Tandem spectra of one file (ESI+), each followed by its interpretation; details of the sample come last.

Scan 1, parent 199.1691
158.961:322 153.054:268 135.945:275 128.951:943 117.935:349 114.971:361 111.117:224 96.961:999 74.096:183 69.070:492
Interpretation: Best ion formula, uncertain: C12H23O2+. Much of the strong signal is not assigned to this ion. RT = 6.0 min

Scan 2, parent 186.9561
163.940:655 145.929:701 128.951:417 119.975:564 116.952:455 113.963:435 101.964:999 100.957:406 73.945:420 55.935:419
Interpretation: Reads as inorganic or metal-containing ion. RT = 6.0 min

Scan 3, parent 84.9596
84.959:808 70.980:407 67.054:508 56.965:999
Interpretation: Reads as inorganic or metal-containing ion. RT = 6.0 min

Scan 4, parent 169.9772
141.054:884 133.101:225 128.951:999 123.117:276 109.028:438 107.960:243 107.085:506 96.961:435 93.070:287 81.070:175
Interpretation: Reads as iron adduct ion (FeC4H6N2O2+). This scan alone may not settle the call. RT = 6.0 min

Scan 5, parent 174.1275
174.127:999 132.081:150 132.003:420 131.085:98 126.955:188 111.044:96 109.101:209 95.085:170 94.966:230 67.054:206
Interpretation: Best ion formula, uncertain: C12H16N+. This scan alone may not settle the call. RT = 6.1 min

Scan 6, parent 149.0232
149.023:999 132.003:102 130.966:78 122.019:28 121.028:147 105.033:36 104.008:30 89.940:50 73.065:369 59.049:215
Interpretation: Best ion formula, uncertain: C8H5O3+. Possibly formed in the source. RT = 6.1 min

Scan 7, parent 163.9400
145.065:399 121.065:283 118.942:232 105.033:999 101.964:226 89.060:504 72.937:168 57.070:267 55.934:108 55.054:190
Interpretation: Reads as inorganic or metal-containing ion. RT = 6.1 min

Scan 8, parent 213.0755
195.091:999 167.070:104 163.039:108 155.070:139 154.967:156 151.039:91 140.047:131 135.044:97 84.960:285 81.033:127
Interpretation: C10H13O5+; most likely C10H12O5 as [M+H]+. No structure assigned. Much of the strong signal is not assigned to this ion. RT = 6.1 min

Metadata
Listed for the study as a whole: Bacteria, Fungi
MS platform: Q Exactive Plus
Material: wood shavings extract
Extract: 50% methanol soak
Method: reverse phase LC-MS/MS, Q Exactive Plus
Project: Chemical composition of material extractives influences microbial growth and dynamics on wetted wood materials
Tags: metabolomics, built environment, wood
MassIVE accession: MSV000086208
